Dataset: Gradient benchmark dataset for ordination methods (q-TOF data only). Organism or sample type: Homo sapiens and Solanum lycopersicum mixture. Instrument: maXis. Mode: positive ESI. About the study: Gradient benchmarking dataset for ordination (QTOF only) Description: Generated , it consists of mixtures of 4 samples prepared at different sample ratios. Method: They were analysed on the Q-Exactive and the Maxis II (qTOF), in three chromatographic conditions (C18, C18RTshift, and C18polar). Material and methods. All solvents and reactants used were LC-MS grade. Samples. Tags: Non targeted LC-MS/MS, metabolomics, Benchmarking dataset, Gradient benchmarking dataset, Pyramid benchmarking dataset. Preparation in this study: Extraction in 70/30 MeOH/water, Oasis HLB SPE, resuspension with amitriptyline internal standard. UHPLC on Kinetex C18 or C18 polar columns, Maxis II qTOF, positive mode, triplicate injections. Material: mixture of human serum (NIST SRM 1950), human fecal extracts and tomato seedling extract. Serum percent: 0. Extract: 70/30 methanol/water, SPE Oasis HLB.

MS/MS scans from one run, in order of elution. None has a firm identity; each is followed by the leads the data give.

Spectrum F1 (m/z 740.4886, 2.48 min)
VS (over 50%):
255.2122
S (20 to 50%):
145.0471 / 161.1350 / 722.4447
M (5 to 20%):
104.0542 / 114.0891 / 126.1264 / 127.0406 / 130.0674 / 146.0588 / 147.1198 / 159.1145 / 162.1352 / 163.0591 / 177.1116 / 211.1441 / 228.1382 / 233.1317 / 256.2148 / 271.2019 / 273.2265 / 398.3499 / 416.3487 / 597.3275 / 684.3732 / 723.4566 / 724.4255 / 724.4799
Ion formula probably C40H70NO11+.

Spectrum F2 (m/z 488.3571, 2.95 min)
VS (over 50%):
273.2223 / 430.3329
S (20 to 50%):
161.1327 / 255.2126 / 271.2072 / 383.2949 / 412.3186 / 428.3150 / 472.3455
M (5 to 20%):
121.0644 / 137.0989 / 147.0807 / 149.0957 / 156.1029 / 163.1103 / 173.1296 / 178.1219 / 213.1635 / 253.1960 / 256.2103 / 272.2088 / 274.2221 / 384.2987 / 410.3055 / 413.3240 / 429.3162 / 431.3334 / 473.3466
Ion formula probably C26H50NO7+. (p = 0.53).
Annotated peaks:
  121.0644 = C8H9O+
  147.0807 = C10H11O+
  149.0957 = C10H13O+
  156.1029 = C8H14NO2+
  161.1327 = C12H17+
  163.1103 = C11H15O+
  178.1219 = C11H16NO+
  213.1635 = C16H21+
  253.1960 = C19H25+
  255.2126 = C19H27+

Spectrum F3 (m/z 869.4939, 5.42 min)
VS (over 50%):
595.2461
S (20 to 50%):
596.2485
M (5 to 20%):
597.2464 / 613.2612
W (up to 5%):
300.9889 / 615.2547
Ion formula probably C51H69N2O10+. (p = 0.57).
Annotated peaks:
  595.2461 = C35H35N2O7+
  613.2612 = C35H37N2O8+
  615.2547 = C36H39O9+

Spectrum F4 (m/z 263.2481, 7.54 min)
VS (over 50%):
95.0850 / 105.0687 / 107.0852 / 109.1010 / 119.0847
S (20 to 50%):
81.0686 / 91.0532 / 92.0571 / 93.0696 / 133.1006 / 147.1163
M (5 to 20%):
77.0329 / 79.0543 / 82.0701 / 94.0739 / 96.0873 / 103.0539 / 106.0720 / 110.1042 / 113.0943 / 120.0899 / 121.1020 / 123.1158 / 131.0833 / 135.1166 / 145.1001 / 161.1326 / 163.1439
Ion formula probably C17H31N2+. (p = 0.57).
Annotated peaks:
  79.0543 = C6H7+ (C11H24N2 lost)
  81.0686 = C6H9+ (C11H22N2 lost)
  91.0532 = C7H7+ (C10H24N2 lost)
  93.0696 = C7H9+ (C10H22N2 lost)
  95.0850 = C7H11+ (C10H20N2 lost)
  103.0539 = C8H7+ (C9H24N2 lost)
  105.0687 = C8H9+ (C9H22N2 lost)
  107.0852 = C8H11+ (C9H20N2 lost)
  109.1010 = C8H13+ (C9H18N2 lost)
  119.0847 = C9H11+ (C8H20N2 lost)
  121.1020 = C9H13+ (C8H18N2 lost)
  123.1158 = C9H15+ (C8H16N2 lost)
  133.1006 = C10H13+ (C7H18N2 lost)
  135.1166 = C10H15+ (C7H16N2 lost)
  147.1163 = C11H15+ (C6H16N2 lost)
  161.1326 = C12H17+ (C5H14N2 lost)

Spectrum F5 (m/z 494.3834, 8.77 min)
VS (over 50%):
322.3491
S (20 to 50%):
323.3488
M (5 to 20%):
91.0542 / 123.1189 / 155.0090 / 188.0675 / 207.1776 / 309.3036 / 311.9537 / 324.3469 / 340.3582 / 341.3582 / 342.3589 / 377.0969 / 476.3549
Ion formula probably C29H52NO5+. This ion alone may not settle the call. (p = 0.76).
Annotated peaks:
  91.0542 = C7H7+
  322.3491 = C22H44N+ (C7H8O5 lost)
  340.3582 = C22H46NO+ (C7H6O4 lost)

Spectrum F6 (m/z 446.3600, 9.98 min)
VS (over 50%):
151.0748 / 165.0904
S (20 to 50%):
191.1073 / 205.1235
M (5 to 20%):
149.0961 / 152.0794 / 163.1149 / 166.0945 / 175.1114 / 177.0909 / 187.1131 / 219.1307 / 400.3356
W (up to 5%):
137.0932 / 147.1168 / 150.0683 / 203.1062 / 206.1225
Ion formula probably C28H48NO3+. This scan alone may not settle the call. (p = 0.73).
Annotated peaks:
  147.1168 = C11H15+
  149.0961 = C10H13O+
  151.0748 = C9H11O2+
  165.0904 = C10H13O2+
  175.1114 = C12H15O+
  177.0909 = C11H13O2+
  187.1131 = C13H15O+
  191.1073 = C12H15O2+
  203.1062 = C13H15O2+
  205.1235 = C13H17O2+

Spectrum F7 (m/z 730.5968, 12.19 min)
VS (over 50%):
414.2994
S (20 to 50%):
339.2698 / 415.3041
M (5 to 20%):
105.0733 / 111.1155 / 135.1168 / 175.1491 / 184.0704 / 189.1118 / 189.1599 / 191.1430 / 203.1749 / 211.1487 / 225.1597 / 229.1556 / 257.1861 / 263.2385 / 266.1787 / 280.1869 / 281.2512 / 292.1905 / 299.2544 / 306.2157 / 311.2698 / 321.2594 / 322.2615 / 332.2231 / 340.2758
Ion formula probably C45H80NO6+. (p = 0.77).
Ranked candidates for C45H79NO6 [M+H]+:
  CCCCCCCCCCCCCCCCCCC(=O)OC1CCC2(C)C(CCC3C2CC(O)C2(C)C(C(C)CCC(=O)NCC(=O)O)CCC32)C1 24%
  none of these 76%
Annotated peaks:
  111.1155 = C8H15+
  135.1168 = C10H15+
  175.1491 = C13H19+
  189.1118 = C9H17O4+
  191.1430 = C13H19O+
  211.1487 = C16H19+
  263.2385 = C18H31O+
  292.1905 = C17H26NO3+
  299.2544 = C18H35O3+
  311.2698 = C23H35+
  321.2594 = C24H33+
  322.2615 = C16H36NO5+
  332.2231 = C20H30NO3+
  339.2698 = C24H35O+
  414.2994 = C26H40NO3+

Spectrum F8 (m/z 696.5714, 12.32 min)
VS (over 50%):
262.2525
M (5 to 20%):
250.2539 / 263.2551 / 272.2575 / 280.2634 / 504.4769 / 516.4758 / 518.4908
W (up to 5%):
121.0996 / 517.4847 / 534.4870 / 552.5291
Ion formula probably C41H78NO7+. This scan alone may not settle the call. (p = 0.52).
Annotated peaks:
  121.0996 = C9H13+
  250.2539 = C17H32N+
  262.2525 = C18H32N+
  272.2575 = C16H34NO2+
  280.2634 = C18H34NO+
  504.4769 = C33H62NO2+ (C8H16O5 lost)
  516.4758 = C34H62NO2+ (C7H16O5 lost)
  517.4847 = C31H65O5+ (C10H13NO2 lost)
  518.4908 = C34H64NO2+ (C7H14O5 lost)
  534.4870 = C34H64NO3+ (C7H14O4 lost)
  552.5291 = C35H70NO3+ (C6H8O4 lost)

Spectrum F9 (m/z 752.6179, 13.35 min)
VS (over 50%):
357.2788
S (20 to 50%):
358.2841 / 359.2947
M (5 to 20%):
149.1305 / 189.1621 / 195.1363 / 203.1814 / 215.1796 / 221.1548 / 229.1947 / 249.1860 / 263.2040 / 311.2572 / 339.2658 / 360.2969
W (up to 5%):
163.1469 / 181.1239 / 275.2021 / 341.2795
Ion formula probably C48H82NO5+. (p = 0.57).
Ranked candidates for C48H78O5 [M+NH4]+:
  CC(CCC(=O)OC1CCC2(C)C(CCC3C2CC(O)C2(C)C(C(C)CCC(=O)O)CCC32)C1)C1CCC2C3CCC4CCCCC4(C)C3CCC12C 13%
  CC(CCC(=O)OC1CCC2(C)C(C1)CC(O)C1C2CCC2(C)C(C(C)CCC(=O)O)CCC12)C1CCC2C3CCC4CCCCC4(C)C3CCC12C 8%
  CC(CCC(=O)OC1CCC2(C)C(CCC3C2CCC2(C)C(C(C)CCC(=O)O)CCC32)C1)C1CCC2C3CCC4CC(O)CCC4(C)C3CCC12C 5%
  none of these 74%
Annotated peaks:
  149.1305 = C11H17+
  163.1469 = C12H19+
  181.1239 = C11H17O2+
  189.1621 = C14H21+
  195.1363 = C12H19O2+
  203.1814 = C15H23+
  215.1796 = C16H23+
  221.1548 = C14H21O2+
  229.1947 = C17H25+
  249.1860 = C16H25O2+
  275.2021 = C18H27O2+
  311.2572 = C19H35O3+
  339.2658 = C24H35O+
  357.2788 = C24H37O2+
  359.2947 = C24H39O2+

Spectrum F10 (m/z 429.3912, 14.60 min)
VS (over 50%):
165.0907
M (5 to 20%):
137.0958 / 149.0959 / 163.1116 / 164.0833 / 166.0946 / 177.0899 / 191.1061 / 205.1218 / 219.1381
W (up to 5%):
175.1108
Ion formula probably C26H53O4+. The call may need more than this one scan.
